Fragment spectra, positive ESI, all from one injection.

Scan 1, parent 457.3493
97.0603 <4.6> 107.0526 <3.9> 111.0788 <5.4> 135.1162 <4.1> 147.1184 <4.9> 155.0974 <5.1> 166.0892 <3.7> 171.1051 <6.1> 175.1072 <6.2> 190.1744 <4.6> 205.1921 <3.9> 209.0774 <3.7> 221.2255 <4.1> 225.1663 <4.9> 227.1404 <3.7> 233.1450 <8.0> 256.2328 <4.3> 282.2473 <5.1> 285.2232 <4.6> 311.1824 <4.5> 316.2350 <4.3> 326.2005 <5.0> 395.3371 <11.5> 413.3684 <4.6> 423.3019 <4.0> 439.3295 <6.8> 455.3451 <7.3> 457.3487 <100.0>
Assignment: Composition C24H50NaO6+; not identified further. This ion alone may not settle the call. Observed at 6.9 min.

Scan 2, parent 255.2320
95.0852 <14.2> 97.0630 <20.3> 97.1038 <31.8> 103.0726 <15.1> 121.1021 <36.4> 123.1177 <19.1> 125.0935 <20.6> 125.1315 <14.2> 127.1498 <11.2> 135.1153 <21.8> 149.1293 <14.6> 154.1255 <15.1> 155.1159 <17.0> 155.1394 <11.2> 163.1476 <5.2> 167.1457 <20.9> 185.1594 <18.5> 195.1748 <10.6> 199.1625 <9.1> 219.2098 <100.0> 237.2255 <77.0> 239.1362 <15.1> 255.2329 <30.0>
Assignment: Ion C16H31O2+, likely [M+H]+ of C16H30O2; structure open. Some main peaks are unassigned, so the spectrum may be mixed. Observed at 7.1 min.

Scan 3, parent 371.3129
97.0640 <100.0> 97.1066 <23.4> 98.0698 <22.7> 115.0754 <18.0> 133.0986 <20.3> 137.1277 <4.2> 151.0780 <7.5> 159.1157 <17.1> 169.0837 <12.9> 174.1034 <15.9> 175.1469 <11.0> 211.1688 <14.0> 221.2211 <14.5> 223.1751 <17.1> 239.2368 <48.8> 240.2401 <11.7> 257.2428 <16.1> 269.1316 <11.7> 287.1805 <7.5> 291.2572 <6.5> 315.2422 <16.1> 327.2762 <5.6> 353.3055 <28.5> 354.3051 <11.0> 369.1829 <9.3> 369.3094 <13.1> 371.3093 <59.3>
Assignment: Ranked ion formulas (unconfirmed): C22H43O4+, score 0.80. If right, neutral C22H42O4, [M+H]+. Assuming C22H43O4+: assigned ions: 353.3055 C22H41O3+, 239.2368 C16H31O+, 211.1688 C13H23O2+, 175.1469 C13H19+, 159.1157 C12H15+, 115.0754 C6H11O2+, 97.0640 C6H9O+. Observed at 7.1 min.

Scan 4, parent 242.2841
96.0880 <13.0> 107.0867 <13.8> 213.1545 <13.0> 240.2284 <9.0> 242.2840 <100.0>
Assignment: Best ion formula, uncertain: C16H36N+. This scan alone may not settle the call. Observed at 7.0 min.

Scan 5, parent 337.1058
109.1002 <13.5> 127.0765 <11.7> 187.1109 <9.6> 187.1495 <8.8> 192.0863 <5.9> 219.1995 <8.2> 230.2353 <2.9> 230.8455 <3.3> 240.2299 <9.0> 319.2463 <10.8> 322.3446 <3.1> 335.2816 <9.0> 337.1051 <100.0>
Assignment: Best ion formula, uncertain: C18H18NaO5+. This ion alone may not settle the call. Observed at 6.9 min.

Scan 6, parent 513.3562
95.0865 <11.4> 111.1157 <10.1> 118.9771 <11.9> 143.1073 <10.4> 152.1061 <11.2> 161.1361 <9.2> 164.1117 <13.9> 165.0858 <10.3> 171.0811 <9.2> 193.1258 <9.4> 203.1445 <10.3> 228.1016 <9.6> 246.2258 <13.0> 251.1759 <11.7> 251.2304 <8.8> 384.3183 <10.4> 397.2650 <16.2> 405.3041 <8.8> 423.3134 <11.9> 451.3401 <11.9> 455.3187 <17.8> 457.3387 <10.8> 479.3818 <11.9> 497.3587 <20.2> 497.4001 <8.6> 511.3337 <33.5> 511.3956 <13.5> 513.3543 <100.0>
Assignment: Best ion formula, uncertain: C30H50NaO5+. This scan alone may not settle the call. Observed at 7.1 min.

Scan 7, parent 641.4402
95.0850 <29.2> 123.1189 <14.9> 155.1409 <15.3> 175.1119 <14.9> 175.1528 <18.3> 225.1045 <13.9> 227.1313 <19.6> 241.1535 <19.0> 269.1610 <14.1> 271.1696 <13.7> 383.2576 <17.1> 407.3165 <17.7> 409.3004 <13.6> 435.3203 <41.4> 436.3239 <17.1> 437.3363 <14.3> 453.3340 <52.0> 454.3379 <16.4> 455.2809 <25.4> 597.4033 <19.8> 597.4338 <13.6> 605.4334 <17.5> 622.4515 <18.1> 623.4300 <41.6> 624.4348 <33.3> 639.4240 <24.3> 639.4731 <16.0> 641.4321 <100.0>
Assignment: Precursor loses H2O to 623.4300. Fragments with one fitting formula: 95.0850 C7H11+. Observed at 7.1 min.

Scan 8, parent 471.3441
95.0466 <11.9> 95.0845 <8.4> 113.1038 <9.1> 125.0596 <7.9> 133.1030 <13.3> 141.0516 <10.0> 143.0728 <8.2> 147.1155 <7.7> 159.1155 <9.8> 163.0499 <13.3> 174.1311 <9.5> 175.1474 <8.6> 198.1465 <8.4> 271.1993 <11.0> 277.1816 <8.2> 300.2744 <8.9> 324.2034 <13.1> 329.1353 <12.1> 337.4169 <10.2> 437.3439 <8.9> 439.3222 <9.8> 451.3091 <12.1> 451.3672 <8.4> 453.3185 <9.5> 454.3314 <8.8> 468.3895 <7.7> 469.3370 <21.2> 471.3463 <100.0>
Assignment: Composition C30H47O4+; not identified further. This scan alone may not settle the call. Observed at 6.9 min.

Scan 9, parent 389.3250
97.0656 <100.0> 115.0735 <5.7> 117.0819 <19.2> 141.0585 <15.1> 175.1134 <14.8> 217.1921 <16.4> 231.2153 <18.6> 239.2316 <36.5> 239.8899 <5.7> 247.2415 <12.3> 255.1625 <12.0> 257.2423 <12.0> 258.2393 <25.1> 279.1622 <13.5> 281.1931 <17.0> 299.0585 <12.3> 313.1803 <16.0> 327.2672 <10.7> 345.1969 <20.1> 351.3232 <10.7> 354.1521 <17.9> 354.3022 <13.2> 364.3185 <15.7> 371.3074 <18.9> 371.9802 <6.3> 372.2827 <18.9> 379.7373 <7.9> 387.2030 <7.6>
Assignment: Best ion formula, uncertain: C22H45O5+. This scan alone may not settle the call. Some main peaks are unassigned, so the spectrum may be mixed. Observed at 7.2 min.

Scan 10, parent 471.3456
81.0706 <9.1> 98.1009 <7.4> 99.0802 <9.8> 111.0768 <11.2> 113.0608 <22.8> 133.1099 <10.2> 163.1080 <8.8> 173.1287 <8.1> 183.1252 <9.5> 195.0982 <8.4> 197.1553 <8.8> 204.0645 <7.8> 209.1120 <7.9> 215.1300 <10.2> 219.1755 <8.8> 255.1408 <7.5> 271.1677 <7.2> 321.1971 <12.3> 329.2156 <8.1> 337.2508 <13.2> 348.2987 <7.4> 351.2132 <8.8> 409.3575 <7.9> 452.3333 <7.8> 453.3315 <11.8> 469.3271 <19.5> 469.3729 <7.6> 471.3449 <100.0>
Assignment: Composition C30H47O4+; not identified further. Observed at 7.0 min.

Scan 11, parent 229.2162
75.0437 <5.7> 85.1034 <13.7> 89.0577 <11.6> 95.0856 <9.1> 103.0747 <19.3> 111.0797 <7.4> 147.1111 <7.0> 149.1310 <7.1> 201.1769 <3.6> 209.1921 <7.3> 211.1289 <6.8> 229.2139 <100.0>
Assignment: Ion C14H29O2+, likely [M+H]+ of C14H28O2; structure open. Observed at 7.0 min.

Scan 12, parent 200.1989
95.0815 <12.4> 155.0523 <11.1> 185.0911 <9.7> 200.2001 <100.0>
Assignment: Best ion formula, uncertain: C12H26NO+. This scan alone may not settle the call. Observed at 7.1 min.

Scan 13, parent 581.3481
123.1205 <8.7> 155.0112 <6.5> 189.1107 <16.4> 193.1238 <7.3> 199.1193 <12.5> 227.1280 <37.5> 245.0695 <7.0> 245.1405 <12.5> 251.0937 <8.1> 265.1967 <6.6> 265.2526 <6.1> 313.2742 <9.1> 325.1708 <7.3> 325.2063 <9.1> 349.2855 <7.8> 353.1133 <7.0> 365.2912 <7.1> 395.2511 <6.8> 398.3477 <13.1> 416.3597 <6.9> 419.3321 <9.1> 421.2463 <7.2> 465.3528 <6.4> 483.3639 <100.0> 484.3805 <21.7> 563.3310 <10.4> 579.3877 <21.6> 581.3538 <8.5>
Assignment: Likely the lipid PA 25:1;O2 (C28H53O10P, [M+H]+). This scan alone may not settle the call. (p = 0.74). Observed at 7.0 min.
Fragment ions: 155.0112 C3H8O5P+; 189.1107 C9H17O4+; 227.1280 C12H19O4+; 265.1967 C20H25+; 265.2526 C18H33O+; 313.2742 C19H37O3+; 365.2912 C19H41O6+; 483.3639 C28H51O6+ (loss of H3PO4); 563.3310 C28H52O9P+ (loss of H2O)

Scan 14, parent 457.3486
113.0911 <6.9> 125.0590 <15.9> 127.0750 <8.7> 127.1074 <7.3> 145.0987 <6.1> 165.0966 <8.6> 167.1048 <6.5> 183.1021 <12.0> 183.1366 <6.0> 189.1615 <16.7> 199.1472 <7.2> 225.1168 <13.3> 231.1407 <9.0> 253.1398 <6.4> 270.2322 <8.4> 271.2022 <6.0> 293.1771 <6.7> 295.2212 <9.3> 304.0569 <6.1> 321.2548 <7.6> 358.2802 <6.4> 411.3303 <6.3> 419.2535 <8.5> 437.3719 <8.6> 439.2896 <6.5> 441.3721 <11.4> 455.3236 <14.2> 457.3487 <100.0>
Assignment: Best ion formula, uncertain: C24H50NaO6+. This ion alone may not settle the call. Observed at 7.0 min.

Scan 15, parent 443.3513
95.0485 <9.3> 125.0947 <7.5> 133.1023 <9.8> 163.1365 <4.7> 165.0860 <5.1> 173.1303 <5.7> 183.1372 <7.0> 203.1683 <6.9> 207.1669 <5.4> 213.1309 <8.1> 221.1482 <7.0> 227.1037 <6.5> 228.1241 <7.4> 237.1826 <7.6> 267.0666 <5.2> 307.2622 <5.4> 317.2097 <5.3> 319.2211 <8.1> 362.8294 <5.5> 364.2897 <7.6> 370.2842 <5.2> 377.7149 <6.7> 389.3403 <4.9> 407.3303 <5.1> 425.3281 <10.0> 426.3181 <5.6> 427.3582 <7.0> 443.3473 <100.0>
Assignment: Best ion formula, uncertain: C29H47O3+. Observed at 7.2 min.

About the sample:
Acquired on: maXis
Run type: blank
Title: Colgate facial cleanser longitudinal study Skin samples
Tags: Facial cleanser, skin, temporal
MassIVE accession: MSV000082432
